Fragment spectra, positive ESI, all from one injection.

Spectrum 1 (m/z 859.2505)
195.0323   126
231.0467   90
303.0870   1000 "C16H15O6+"
304.0891   156
345.0974   118 "C18H17O7+"
369.0938   87 "C20H17O7+"
465.1422   79
533.1324   91 "C18H29O18+"
534.1436   85
551.1411   185
Which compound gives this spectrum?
C37H47O23+; most likely C37H46O23 as [M+H]+. No structure assigned. Eluted at 146 s.

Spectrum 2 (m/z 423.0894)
150.0199   12
185.0397   16
212.9962   18
219.0157   13
271.0425   19
275.0500   18 "C12H12NaO6+ (C5H8O5 lost)"
337.0872   36 "C14H18NaO8+ (C3H2O3 lost)"
379.0999   136 "C16H20NaO9+ (CO2 lost)"
380.1045   38
423.0888   1000 "C17H20NaO11+ (precursor)"
Which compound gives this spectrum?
Tentative composition C17H20NaO11+. Eluted at 147 s.

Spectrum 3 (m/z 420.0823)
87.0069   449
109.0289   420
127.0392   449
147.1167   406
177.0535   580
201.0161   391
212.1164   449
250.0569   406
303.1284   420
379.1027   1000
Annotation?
Ranked ion formulas (unconfirmed): C19H21F2KNO3S+, score 0.78. Top candidate: [M+K]+ of C19H21F2NO3S. Eluted at 148 s.

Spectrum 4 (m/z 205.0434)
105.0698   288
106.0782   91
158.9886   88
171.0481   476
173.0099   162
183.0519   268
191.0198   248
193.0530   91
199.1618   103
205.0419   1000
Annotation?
No confident match or formula. Eluted at 155 s.

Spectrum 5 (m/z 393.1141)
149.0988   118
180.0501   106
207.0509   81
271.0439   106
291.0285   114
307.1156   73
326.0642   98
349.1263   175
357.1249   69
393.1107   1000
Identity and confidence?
Composition C17H22NaO9+; not identified further. This ion alone may not settle the call. Eluted at 155 s.

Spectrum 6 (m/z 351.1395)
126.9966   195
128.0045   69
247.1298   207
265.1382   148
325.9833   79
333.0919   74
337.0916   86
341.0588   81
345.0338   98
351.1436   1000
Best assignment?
Tentative composition C16H24NaO7+. This scan alone may not settle the call. Eluted at 157 s.

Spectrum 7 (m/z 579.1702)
271.0591   1000 "C15H11O5+"
272.0621   115
273.0685   44
433.1117   594 "C21H21O10+ (C6H10O4 lost)"
434.1107   99
579.1691   345 "C27H31O14+ (precursor)"
Annotation?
Tentatively Isorhoifolin, CC1OC(OCC2OC(Oc3cc(O)c4c(=O)cc(-c5ccc(O)cc5)oc4c3)C(O)C(O)C2O)C(O)C(O)C1O or a related isomer (C27H30O14, [M+H]+). Eluted at 158 s.
Structure candidates for C27H30O14 [M+H]+, most likely first: Isorhoifolin, CC1OC(OCC2OC(Oc3cc(O)c4c(=O)cc(-c5ccc(O)cc5)oc4c3)C(O)C(O)C2O)C(O)C(O)C1O 0.68 | none of these 0.32

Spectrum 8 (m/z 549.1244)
270.0608   97
313.0710   243 "C17H13O6+"
314.0771   198
329.0654   75 "C17H13O7+"
343.0815   494 "C18H15O7+"
344.0746   69
373.0983   162
409.0930   76
531.5100   79
549.1252   1000 "C25H25O14+ (precursor)"
Which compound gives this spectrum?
Tentative composition C25H25O14+. Eluted at 162 s.

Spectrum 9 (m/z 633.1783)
85.0269   70
303.0836   106
304.0880   70
331.0993   108
377.0563   105 "C10H17O15+"
476.1117   176
630.1697   201
630.6669   86
631.1677   126
633.1791   1000 "C28H34NaO15+ (precursor)"
What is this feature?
Tentative composition C28H34NaO15+. Eluted at 164 s.

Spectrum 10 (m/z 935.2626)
129.0519   106
303.0866   1000 "C16H15O6+"
304.0822   144
377.0524   154
465.1346   348
476.1154   127
503.0797   133 "C23H19O13+"
630.1700   185
630.6824   151
667.1566   133 "C22H35O23+"
Annotation?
Tentative composition C39H51O26+. Eluted at 166 s.

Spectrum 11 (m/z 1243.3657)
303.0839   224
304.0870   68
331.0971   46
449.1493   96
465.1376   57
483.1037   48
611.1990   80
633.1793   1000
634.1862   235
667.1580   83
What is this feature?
Composition C56H68NaO30+; not identified further. Some main peaks are unassigned, so the spectrum may be mixed. Eluted at 166 s.

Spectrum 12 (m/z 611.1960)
129.0538   118 "C6H9O3+"
147.0640   126 "C6H11O4+"
301.0688   618 "C16H13O6+"
302.0735   118
303.0847   1000 "C16H15O6+"
304.0879   164
449.1424   152 "C22H25O10+ (C6H10O5 lost)"
463.1216   351 "C22H23O11+ (C6H12O4 lost)"
465.1369   268 "C22H25O11+ (C6H10O4 lost)"
609.1821   201
What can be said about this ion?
Tentatively Hesperidin, COc1ccc(C2CC(=O)c3c(O)cc(OC4OC(COC5OC(C)C(O)C(O)C5O)C(O)C(O)C4O)cc3O2)cc1O or a related isomer (C28H34O15, [M+H]+). Eluted at 167 s.
Structure candidates for C28H34O15 [M+H]+, most likely first: Hesperidin, COc1ccc(C2CC(=O)c3c(O)cc(OC4OC(COC5OC(C)C(O)C(O)C5O)C(O)C(O)C4O)cc3O2)cc1O 0.66 | Clematin, COc1cc(C2CC(=O)c3c(O)cc(OC4OC(COC5OC(C)C(O)C(O)C5O)C(O)C(O)C4O)cc3O2)ccc1O 0.04 | Neohesperidin, COc1ccc(C2CC(=O)c3c(O)cc(OC4OC(CO)C(O)C(O)C4OC4OC(C)C(O)C(O)C4O)cc3O2)cc1O 0.04 | COc1ccc(C=CC(=O)c2c(O)cc(OC3OC(CO)C(O)C(O)C3OC3OC(C)C(O)C(O)C3O)cc2O)cc1O 0.03 | none of these 0.23

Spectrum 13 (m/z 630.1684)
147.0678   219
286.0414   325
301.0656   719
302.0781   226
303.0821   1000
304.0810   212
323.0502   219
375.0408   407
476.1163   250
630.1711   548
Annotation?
Ranked ion formulas (unconfirmed): C26H32NO17+, score 0.27. Eluted at 167 s.

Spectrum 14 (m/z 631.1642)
153.0170   119 "C7H5O4+"
177.0533   146
286.0460   230
301.0693   454
303.0942   170
377.0554   116
393.0429   138
463.1198   168
629.1608   116
631.1576   1000 "C28H32NaO15+ (precursor)"
Identity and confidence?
Tentatively Diosmin, COc1ccc(-c2cc(=O)c3c(O)cc(OC4OC(COC5OC(C)C(O)C(O)C5O)C(O)C(O)C4O)cc3o2)cc1O or a related isomer (C28H32O15, [M+Na]+). This scan alone may not settle the call. Eluted at 168 s.
Structure candidates for C28H32O15 [M+Na]+, most likely first: Diosmin, COc1ccc(-c2cc(=O)c3c(O)cc(OC4OC(COC5OC(C)C(O)C(O)C5O)C(O)C(O)C4O)cc3o2)cc1O 0.05 | 4',5,7-trihydroxy-3-methoxyflavone-7-O-rutinoside, COc1c(-c2ccc(O)cc2)oc2cc(OC3OC(COC4OC(C)C(O)C(O)C4O)C(O)C(O)C3O)cc(O)c2c1=O 0.03 | COc1ccc(-c2cc(=O)c3c(O)cc(OC4OC(COC5OC(C)C(O)C(O)C5O)C(O)C(O)C4O)c(O)c3o2)cc1 0.03 | none of these 0.89

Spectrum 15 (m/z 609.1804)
129.0548   74 "C6H9O3+"
147.0602   77
177.0549   81 "C10H9O3+"
286.0420   205
301.0703   1000 "C16H13O6+"
302.0724   187
303.0831   602 "C16H15O6+"
463.1237   460 "C22H23O11+ (C6H10O4 lost)"
464.1273   194
609.1808   399 "C28H33O15+ (precursor)"
What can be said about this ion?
Tentatively Diosmin, COc1ccc(-c2cc(=O)c3c(O)cc(OC4OC(COC5OC(C)C(O)C(O)C5O)C(O)C(O)C4O)cc3o2)cc1O or a related isomer (C28H32O15, [M+H]+). Class: Flavonoids. Eluted at 170 s.
Structure candidates for C28H32O15 [M+H]+, most likely first: Diosmin, COc1ccc(-c2cc(=O)c3c(O)cc(OC4OC(COC5OC(C)C(O)C(O)C5O)C(O)C(O)C4O)cc3o2)cc1O 0.67 | Diosmetin-7-O-neohesperidoside, COc1ccc(-c2cc(=O)c3c(O)cc(OC4OC(CO)C(O)C(O)C4OC4OC(C)C(O)C(O)C4O)cc3o2)cc1O 0.04 | none of these 0.29

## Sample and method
Sample origin: Citrus sinensis
MS platform: maXis 4G
Study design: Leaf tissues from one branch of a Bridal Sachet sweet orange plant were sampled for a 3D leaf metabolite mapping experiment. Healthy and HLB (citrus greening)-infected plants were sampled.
Material: leaf
Extract: ethanol (100%)
Title: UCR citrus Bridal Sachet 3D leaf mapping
Keywords: citrus, orange, HLB, greening, leaf
